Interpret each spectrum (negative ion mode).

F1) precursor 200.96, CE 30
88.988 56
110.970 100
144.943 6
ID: Likely inorganic or metal-containing ion. RT 118 s.

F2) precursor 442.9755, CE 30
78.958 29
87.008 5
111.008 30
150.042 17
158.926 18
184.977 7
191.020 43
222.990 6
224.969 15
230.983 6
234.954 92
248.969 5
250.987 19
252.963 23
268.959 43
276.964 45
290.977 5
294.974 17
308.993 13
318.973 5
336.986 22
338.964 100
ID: Likely inorganic or metal-containing ion. RT 116 s.

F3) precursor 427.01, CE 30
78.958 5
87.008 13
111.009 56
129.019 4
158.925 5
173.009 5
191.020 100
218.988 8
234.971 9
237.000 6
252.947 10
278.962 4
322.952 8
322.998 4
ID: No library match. Formula: undetermined. Fragments with one fitting formula: 173.009 C6H5O6-, 111.009 C5H3O3-, 87.008 C3H3O3-. RT 116 s.

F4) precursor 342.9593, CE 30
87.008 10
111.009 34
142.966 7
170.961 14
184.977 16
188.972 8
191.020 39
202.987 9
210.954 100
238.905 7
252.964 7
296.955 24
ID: Likely inorganic or metal-containing ion. RT 117 s.

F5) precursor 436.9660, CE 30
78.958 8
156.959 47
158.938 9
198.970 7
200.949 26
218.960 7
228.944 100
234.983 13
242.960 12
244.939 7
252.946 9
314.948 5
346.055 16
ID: Likely inorganic or metal-containing ion. RT 119 s.

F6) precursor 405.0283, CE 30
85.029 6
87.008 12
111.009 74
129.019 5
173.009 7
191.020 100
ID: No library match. Formula: undetermined. Fragments with one fitting formula: 173.009 C6H5O6-, 129.019 C5H5O4-, 111.009 C5H3O3-, 87.008 C3H3O3-, 85.029 C4H5O2-. RT 115 s.

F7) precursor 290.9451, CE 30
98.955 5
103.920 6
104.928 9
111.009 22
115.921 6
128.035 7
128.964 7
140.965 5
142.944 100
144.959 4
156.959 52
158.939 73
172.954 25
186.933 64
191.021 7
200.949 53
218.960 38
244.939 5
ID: Likely inorganic or metal-containing ion. RT 116 s.

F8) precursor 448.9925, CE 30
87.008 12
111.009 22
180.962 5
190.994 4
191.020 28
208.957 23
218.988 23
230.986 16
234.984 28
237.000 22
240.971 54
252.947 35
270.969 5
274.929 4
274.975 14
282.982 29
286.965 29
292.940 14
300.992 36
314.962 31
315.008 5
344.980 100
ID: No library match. Formula: undetermined. Fragments with one fitting formula: 111.009 C5H3O3-, 87.008 C3H3O3-. RT 117 s.

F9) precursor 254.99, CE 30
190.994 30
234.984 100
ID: Likely inorganic or metal-containing ion. RT 118 s.

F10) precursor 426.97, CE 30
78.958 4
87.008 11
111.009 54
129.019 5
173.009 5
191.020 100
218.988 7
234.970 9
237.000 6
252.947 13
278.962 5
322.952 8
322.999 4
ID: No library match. Formula: undetermined. Fragments with one fitting formula: 111.009 C5H3O3-, 87.008 C3H3O3-. The spectrum may be mixed. RT 120 s.

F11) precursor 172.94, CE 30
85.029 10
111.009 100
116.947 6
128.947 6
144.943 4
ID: Likely inorganic or metal-containing ion. A better scan would help confirm this. RT 120 s.

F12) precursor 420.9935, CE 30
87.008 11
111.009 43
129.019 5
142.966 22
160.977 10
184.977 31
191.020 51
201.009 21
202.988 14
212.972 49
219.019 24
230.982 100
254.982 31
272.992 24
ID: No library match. Formula: undetermined. Fragments with one fitting formula: 129.019 C5H5O4-, 111.009 C5H3O3-, 87.008 C3H3O3-. RT 116 s.

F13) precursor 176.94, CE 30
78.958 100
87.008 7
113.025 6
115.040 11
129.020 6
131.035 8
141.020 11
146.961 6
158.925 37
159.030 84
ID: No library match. Formula: undetermined. RT 115 s.

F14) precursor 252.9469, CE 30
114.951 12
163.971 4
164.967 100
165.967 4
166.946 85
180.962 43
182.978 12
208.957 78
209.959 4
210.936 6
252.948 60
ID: Likely inorganic or metal-containing ion. RT 116 s.

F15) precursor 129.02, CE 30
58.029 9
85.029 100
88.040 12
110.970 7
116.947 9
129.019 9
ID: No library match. Formula: undetermined. Fragments with one fitting formula: 85.029 C4H5O2-. RT 114 s.

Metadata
Source: Zea mays
MS platform: Thermo Q Exactive Orbitrap
Preparation in this study: Reversed phase LC on ACE Excel 2 C18-PFP column (100 x 2.1 mm, 2 um), Thermo Q Exactive Orbitrap, positive and negative mode.
Sample metadata: method: negative mode; time: 16 days after pollination; material: Maize kernel; treatment: control temperature (normal day / normal night); chromatography: Reversed phase; ACE Excel 2 C18-PFP (100 x 2.1mm, 2um)
Data set: 2014 Biotron Experiment Metabolites
